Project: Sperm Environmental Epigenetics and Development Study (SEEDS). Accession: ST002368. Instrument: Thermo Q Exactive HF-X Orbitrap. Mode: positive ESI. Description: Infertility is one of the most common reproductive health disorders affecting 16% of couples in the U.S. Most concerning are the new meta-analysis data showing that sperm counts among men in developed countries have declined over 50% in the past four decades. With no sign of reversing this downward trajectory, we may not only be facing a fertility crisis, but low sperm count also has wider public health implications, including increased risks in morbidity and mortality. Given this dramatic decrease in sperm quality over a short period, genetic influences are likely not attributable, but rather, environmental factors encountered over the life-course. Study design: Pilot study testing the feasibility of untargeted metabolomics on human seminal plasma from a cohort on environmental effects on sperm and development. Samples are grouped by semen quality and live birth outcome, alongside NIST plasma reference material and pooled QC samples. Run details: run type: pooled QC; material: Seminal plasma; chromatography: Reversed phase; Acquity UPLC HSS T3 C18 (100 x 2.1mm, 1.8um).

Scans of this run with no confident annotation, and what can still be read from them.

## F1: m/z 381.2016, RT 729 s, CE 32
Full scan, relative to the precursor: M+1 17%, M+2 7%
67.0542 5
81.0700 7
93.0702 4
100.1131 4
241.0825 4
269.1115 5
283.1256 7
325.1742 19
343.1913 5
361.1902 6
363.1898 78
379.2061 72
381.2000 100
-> Small ions: 81.0700 C6H9+, 67.0542 C5H7+.

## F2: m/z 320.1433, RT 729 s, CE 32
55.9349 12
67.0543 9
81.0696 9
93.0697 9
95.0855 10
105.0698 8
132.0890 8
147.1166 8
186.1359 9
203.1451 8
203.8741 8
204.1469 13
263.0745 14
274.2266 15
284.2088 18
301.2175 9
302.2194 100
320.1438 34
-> Small ions: 147.1166 C11H15+, 105.0698 C8H9+, 95.0855 C7H11+, 93.0697 C7H9+, 81.0696 C6H9+, 67.0543 C5H7+. The spectrum may be mixed.

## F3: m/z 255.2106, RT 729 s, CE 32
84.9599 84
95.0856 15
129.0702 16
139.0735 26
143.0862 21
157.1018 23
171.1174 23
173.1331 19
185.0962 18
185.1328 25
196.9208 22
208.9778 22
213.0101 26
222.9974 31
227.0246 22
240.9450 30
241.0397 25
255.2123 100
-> The ion is C19H27+. This ion alone may not settle the call. Some main peaks are unassigned, so the spectrum may be mixed. The spectrum may be mixed.

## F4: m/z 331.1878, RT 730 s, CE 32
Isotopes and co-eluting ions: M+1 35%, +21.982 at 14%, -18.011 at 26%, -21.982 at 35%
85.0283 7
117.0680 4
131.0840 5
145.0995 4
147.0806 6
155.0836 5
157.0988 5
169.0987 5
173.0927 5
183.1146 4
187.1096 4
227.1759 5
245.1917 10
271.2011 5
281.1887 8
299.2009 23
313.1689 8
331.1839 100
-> Small ions: 173.0927 C7H13N2O3+, 85.0283 C4H5O2+.

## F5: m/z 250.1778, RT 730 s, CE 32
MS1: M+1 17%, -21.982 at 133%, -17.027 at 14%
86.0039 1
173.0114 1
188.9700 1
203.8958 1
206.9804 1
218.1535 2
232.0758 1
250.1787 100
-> The ion is C13H25NNaO2+. This ion alone may not settle the call.

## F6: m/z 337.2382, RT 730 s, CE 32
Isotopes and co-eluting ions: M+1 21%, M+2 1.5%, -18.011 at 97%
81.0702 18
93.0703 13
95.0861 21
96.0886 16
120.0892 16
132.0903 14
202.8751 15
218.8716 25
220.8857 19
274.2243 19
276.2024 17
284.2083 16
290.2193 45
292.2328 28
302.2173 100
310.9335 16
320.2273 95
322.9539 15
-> Small ions: 95.0861 C7H11+, 93.0703 C7H9+, 81.0702 C6H9+.

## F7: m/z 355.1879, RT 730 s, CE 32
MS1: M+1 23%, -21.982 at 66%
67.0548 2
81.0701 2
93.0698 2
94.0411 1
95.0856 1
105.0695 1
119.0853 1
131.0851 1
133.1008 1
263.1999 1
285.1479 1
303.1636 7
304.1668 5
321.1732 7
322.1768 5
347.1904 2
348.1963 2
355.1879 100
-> Ion formula probably C20H28NaO4+. A better scan would help confirm this.
Annotated peaks: 67.0548 C5H7+; 81.0701 C6H9+; 93.0698 C7H9+; 94.0411 C6H6O+•; 95.0856 C7H11+; 105.0695 C8H9+; 119.0853 C9H11+; 131.0851 C10H11+; 133.1008 C10H13+; 263.1999 C17H27O2+ loss of C3HNaO2; 285.1479 C18H21O3+ loss of C2H7NaO; 304.1668 C18H24O4+•; 355.1879 C20H28NaO4+ precursor

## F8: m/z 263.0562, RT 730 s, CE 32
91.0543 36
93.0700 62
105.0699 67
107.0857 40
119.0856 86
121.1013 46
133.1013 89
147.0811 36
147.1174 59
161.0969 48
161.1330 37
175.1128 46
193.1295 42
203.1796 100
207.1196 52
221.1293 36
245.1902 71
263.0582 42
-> Likely inorganic or metal-containing ion. A better scan would help confirm this. The spectrum may be mixed.

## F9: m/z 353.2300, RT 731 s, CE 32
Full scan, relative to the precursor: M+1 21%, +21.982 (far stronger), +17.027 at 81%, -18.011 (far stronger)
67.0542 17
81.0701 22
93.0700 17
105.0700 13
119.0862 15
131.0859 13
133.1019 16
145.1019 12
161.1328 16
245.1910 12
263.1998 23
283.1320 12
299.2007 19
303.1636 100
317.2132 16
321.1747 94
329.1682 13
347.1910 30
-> Ion formula probably C18H34NaO5+. A better scan would help confirm this.

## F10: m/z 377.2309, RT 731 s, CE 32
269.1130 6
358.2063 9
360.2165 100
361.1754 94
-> Ion formula probably C20H34NaO5+. This ion alone may not settle the call. Some main peaks are unassigned, so the spectrum may be mixed. The spectrum may be mixed.

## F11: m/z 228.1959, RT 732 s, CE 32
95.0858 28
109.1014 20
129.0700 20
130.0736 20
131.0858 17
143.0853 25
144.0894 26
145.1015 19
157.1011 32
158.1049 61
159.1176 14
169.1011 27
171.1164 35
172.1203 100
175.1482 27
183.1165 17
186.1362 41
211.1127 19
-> Likely formula C13H22O2 ([M+NH4]+, ion C13H26NO2+). The spectrum may be mixed.

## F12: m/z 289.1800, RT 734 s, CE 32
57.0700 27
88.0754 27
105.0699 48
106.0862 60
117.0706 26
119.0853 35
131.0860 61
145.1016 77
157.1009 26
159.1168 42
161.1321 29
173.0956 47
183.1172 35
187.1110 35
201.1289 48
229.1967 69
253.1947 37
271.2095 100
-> The ion is C18H25O3+. The spectrum may be mixed.
Annotated peaks: 57.0700 C4H9+; 105.0699 C8H9+ loss of C10H16O3; 117.0706 C9H9+ loss of C9H16O3; 119.0853 C9H11+ loss of C9H14O3; 131.0860 C10H11+ loss of C8H14O3; 145.1016 C11H13+ loss of C7H12O3; 157.1009 C12H13+ loss of C6H12O3; 159.1168 C12H15+ loss of C6H10O3; 161.1321 C12H17+ loss of C6H8O3; 173.0956 C12H13O+ loss of C6H12O2; 183.1172 C14H15+ loss of C4H10O3; 187.1110 C13H15O+ loss of C5H10O2

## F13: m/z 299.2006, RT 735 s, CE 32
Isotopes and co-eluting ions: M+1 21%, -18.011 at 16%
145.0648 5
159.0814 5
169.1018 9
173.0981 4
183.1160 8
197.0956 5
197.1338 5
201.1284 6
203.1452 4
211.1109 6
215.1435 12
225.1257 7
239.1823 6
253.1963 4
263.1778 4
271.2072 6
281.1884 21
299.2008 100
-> The ion is C20H27O2+. This ion alone may not settle the call.

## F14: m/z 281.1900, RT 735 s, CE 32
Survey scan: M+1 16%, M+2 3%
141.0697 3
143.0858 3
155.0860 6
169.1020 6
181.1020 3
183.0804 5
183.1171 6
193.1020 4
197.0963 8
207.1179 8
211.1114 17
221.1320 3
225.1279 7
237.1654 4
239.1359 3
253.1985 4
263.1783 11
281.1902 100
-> [M+H-2H2O]+ of C20H28O3; a weak lead is 15-deoxy-PGJ2, CCCCCC=CC=C1C(=O)C=CC1CC=CCCCC(=O)O or something close to it.
Structure candidates for C20H28O3 [M+H-2H2O]+, most likely first: 0.21 15-deoxy-PGJ2, CCCCCC=CC=C1C(=O)C=CC1CC=CCCCC(=O)O; 0.79 not listed
Annotated peaks: 141.0697 C11H9+ loss of C9H16O; 143.0858 C11H11+ loss of C9H14O; 155.0860 C12H11+ loss of C8H14O; 169.1020 C13H13+ loss of C7H12O; 181.1020 C14H13+ loss of C6H12O; 183.0804 C13H11O+ loss of C7H14; 183.1171 C14H15+ loss of C6H10O; 193.1020 C15H13+ loss of C5H12O; 197.0963 C14H13O+ loss of C6H12; 207.1179 C16H15+ loss of C4H10O; 211.1114 C15H15O+ loss of C5H10; 221.1320 C17H17+ loss of C3H8O; 225.1279 C16H17O+ loss of C4H8; 281.1902 C20H25O+ precursor

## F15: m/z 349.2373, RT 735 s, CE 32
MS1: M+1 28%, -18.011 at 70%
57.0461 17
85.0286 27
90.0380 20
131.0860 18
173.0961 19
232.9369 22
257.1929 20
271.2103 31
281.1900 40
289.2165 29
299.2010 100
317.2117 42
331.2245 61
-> The ion is C21H33O4+. A better scan would help confirm this.
Structure candidates for C21H32O4 [M+H]+, most likely first: 0.16 COC12CC3C(CC(O)C4C(C)(C)CCCC34C)C(C)C1=CC(=O)O2; 0.07 Neocaesalpin E, COC12CC3C(CCC4(O)C(C)(C)CCCC34C)C(C)C1=CC(=O)O2; 0.77 not listed
Annotated peaks: 85.0286 C4H5O2+; 131.0860 C10H11+; 173.0961 C12H13O+ loss of C9H20O3; 281.1900 C20H25O+ loss of CH8O3; 289.2165 C19H29O2+ loss of C2H4O2; 299.2010 C20H27O2+ loss of CH6O2; 317.2117 C20H29O3+ loss of CH4O

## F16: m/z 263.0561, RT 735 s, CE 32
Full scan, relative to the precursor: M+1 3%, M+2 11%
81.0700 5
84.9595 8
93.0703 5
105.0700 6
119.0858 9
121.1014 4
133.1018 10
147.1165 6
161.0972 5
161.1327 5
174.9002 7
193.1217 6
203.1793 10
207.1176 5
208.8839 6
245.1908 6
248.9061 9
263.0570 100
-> Likely inorganic or metal-containing ion. A better scan would help confirm this.

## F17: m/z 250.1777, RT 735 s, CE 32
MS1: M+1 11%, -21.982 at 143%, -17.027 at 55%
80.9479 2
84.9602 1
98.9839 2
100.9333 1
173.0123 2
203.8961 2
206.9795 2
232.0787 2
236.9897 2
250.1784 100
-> The ion is C13H25NNaO2+. This ion alone may not settle the call.

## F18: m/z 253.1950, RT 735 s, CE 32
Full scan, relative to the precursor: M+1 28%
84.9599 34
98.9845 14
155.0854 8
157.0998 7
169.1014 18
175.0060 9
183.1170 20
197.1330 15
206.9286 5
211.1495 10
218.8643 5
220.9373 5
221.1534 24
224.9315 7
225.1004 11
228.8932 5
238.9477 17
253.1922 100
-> Neutral losses: C4H8 to 197.1330. Small ions: 169.1014 C13H13+, 155.0854 C12H11+.

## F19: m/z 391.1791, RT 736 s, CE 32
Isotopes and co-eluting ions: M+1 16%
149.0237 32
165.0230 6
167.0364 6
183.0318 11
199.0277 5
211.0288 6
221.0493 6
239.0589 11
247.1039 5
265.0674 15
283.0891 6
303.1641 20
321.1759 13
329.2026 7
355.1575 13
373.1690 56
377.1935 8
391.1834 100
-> Likely metal adduct ion.

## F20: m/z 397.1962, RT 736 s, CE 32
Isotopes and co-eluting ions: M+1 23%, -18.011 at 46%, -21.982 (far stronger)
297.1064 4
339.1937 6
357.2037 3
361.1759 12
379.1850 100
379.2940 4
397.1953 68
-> Neutral losses: H2O to 379.1850, 2 H2O to 361.1759.

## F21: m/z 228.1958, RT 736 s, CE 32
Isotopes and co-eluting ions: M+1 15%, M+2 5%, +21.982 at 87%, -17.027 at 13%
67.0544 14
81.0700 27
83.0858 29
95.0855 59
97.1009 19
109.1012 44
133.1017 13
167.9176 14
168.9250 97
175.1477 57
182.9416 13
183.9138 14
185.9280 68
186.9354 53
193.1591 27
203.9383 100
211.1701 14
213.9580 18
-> The ion is C13H26NO2+.

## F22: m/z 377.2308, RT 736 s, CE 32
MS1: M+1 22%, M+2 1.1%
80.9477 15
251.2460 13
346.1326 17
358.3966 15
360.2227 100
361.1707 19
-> The ion is C20H34NaO5+. A better scan would help confirm this. Some main peaks are unassigned, so the spectrum may be mixed.

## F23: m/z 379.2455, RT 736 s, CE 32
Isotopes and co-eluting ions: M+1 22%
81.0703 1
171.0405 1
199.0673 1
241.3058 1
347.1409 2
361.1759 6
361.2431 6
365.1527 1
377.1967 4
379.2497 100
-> Small ions: 171.0405 C6H7N2O4+, 81.0703 C6H9+.

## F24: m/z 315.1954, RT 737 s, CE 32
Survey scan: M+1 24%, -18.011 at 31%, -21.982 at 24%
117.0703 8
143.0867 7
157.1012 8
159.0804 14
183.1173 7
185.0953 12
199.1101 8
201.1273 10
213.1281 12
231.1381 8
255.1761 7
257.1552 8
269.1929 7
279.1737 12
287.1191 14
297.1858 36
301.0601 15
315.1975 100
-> The ion is C20H27O3+. A better scan would help confirm this.
Annotated peaks: 117.0703 C9H9+ loss of C11H18O3; 157.1012 C12H13+ loss of C8H14O3; 159.0804 C11H11O+ loss of C9H16O2; 183.1173 C14H15+ loss of C6H12O3; 185.0953 C13H13O+ loss of C7H14O2; 201.1273 C14H17O+ loss of C6H10O2; 213.1281 C15H17O+ loss of C5H10O2; 231.1381 C15H19O2+ loss of C5H8O; 279.1737 C20H23O+ loss of 2 H2O; 297.1858 C20H25O2+ loss of H2O; 315.1975 C20H27O3+ precursor

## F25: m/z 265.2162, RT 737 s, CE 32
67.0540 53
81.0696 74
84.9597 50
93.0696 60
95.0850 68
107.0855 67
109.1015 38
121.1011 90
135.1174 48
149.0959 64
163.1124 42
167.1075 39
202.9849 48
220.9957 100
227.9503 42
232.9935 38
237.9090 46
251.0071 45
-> Ion formula probably C17H29O2+. The spectrum may be mixed.
Annotated peaks: 67.0540 C5H7+ loss of C12H22O2; 81.0696 C6H9+ loss of C11H20O2; 93.0696 C7H9+ loss of C10H20O2; 95.0850 C7H11+ loss of C10H18O2; 107.0855 C8H11+ loss of C9H18O2; 109.1015 C8H13+ loss of C9H16O2; 121.1011 C9H13+ loss of C8H16O2; 135.1174 C10H15+ loss of C7H14O2; 149.0959 C10H13O+ loss of C7H16O; 163.1124 C11H15O+ loss of C6H14O; 167.1075 C10H15O2+ loss of C7H14
